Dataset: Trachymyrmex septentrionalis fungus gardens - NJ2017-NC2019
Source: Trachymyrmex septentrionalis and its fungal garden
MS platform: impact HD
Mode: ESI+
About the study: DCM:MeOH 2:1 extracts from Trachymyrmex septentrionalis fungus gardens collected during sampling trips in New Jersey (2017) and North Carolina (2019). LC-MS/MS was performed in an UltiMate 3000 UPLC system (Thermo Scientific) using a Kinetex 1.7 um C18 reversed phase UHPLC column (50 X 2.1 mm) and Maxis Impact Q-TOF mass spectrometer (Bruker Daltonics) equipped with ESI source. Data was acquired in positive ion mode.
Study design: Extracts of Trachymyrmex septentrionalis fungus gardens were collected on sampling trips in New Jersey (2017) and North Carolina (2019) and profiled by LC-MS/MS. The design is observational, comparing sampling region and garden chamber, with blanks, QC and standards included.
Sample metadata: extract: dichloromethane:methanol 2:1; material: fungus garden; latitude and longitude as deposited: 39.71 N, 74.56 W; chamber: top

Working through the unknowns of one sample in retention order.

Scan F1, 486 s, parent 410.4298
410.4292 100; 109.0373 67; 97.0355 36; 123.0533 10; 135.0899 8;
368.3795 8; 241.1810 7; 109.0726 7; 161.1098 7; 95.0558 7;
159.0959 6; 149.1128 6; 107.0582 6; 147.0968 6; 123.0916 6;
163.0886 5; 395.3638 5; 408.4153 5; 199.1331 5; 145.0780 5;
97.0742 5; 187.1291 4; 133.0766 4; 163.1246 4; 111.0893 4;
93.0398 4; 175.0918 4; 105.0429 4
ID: Low-mass fragments fit 123.0916 C7H11N2+. Formula: undetermined. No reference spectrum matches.

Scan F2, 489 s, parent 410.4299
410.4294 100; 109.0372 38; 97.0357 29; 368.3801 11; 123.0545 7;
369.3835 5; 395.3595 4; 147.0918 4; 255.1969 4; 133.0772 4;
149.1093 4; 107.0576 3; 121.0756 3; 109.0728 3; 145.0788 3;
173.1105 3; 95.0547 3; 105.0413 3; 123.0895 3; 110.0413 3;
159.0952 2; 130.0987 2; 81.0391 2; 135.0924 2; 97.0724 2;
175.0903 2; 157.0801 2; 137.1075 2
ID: Low-mass fragments fit 147.0918 C9H11N2+, 137.1075 C8H13N2+, 121.0756 C7H9N2+. Formula: undetermined. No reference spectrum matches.

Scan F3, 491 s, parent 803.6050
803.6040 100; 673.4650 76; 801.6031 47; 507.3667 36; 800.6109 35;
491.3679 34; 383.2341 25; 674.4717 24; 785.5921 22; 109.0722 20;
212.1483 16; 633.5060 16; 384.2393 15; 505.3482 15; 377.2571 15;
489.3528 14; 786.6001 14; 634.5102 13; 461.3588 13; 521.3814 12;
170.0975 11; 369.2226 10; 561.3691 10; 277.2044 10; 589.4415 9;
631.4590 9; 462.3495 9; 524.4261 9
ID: Precursor loses H2O to 785.5921. Formula: undetermined. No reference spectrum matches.

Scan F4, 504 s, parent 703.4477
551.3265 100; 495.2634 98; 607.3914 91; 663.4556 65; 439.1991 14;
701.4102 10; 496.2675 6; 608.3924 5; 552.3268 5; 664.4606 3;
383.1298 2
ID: Ion formula probably C42H65NaO5P+. Estimated probability 0.87.
Fragment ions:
m/z 663.4556 C42H64O4P+ (loss of HNaO)
m/z 607.3914 C38H56O4P+ (loss of C4H9NaO)
m/z 551.3265 C32H49NaO4P+ (loss of C10H16O)
m/z 495.2634 C28H41NaO4P+

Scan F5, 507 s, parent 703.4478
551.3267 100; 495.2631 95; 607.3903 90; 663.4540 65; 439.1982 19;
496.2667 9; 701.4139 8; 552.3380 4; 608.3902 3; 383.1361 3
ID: Ion formula probably C42H65NaO5P+. Estimated probability 0.87.
Fragment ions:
m/z 663.4540 C42H64O4P+ (loss of HNaO)
m/z 551.3267 C32H49NaO4P+ (loss of C10H16O)
m/z 495.2631 C28H41NaO4P+

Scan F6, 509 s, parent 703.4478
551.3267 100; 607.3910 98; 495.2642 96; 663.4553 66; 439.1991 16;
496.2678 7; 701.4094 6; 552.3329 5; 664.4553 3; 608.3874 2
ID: Ion formula probably C42H65NaO5P+. Estimated probability 0.87.
Fragment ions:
m/z 663.4553 C42H64O4P+ (loss of HNaO)
m/z 607.3910 C38H56O4P+ (loss of C4H9NaO)
m/z 551.3267 C32H49NaO4P+ (loss of C10H16O)
m/z 495.2642 C28H41NaO4P+

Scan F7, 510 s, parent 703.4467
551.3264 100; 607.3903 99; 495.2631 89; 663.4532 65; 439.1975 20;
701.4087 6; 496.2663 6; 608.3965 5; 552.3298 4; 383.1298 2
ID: Ion formula probably C42H65NaO5P+. Estimated probability 0.87.
Fragment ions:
m/z 551.3264 C32H49NaO4P+ (loss of C10H16O)
m/z 495.2631 C28H41NaO4P+

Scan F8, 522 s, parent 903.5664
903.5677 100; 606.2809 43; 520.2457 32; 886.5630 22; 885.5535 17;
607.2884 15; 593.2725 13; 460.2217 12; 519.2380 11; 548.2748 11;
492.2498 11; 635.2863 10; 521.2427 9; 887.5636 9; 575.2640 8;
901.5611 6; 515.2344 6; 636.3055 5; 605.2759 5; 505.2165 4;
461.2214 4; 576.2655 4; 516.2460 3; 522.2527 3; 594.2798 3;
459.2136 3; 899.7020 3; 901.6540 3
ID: Ion formula probably C55H75N4O7+. This scan alone may not settle the call. Estimated probability 0.72.
Fragment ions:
m/z 886.5630 C55H74N4O6+•
m/z 885.5535 C55H73N4O6+ (loss of H2O)
m/z 636.3055 C38H42N3O6+
m/z 635.2863 C37H39N4O6+
m/z 605.2759 C36H37N4O5+
m/z 575.2640 C35H35N4O4+
m/z 548.2748 C31H38N3O6+
m/z 521.2427 C33H33N2O4+
m/z 515.2344 C34H31N2O3+
m/z 492.2498 C28H34N3O5+
m/z 461.2214 C31H29N2O2+
m/z 460.2217 C27H30N3O4+
m/z 459.2136 C24H31N2O7+

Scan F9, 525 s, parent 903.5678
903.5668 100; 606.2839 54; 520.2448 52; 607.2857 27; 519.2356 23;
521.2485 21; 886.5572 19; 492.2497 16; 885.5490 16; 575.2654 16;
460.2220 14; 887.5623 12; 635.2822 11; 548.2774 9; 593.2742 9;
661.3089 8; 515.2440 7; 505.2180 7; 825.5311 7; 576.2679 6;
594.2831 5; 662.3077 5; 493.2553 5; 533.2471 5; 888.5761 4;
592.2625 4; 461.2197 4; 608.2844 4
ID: Ion formula probably C55H75N4O7+. This scan alone may not settle the call. Estimated probability 0.63.
Fragment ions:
m/z 903.5668 precursor
m/z 825.5311 C53H69N4O4+ (loss of C2H6O3)
m/z 606.2839 C38H40NO6+
m/z 593.2742 C35H37N4O5+
m/z 575.2654 C35H35N4O4+
m/z 520.2448 C29H34N3O6+
m/z 519.2356 C29H33N3O6+•
m/z 492.2497 C28H34N3O5+
m/z 460.2220 C27H30N3O4+

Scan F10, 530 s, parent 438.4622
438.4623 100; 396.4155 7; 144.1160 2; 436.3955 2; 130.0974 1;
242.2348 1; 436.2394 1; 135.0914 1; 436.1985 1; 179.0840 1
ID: Precursor loses C3H6 to 396.4155. Low-mass fragments fit 135.0914 C8H11N2+, 130.0974 C5H12N3O+. Formula: undetermined. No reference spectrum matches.

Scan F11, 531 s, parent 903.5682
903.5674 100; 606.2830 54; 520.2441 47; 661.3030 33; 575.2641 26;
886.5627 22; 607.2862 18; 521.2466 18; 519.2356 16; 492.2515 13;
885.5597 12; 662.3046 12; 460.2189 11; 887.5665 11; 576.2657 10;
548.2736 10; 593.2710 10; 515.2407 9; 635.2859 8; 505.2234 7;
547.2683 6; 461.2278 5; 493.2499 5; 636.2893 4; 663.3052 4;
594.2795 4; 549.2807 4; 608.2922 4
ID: Likely formula C55H74N4O7 ([M+H]+, ion C55H75N4O7+). This scan alone may not settle the call. Estimated probability 0.80.
Fragment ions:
m/z 903.5674 precursor
m/z 886.5627 C55H74N4O6+•
m/z 661.3030 C39H41N4O6+
m/z 635.2859 C37H39N4O6+
m/z 606.2830 C36H38N4O5+•
m/z 575.2641 C35H35N4O4+
m/z 547.2683 C33H39O7+
m/z 520.2441 C29H34N3O6+
m/z 519.2356 C29H33N3O6+•
m/z 515.2407 C30H33N3O5+•
m/z 493.2499 C32H33N2O3+
m/z 460.2189 C36H28+•

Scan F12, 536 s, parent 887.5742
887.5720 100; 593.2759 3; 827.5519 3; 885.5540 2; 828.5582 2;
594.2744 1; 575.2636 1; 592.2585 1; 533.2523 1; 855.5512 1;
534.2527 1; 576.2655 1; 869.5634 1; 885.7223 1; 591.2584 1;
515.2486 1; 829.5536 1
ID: Precursor loses H2O to 869.5634, C2H4O2 to 827.5519. Formula: undetermined. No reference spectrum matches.
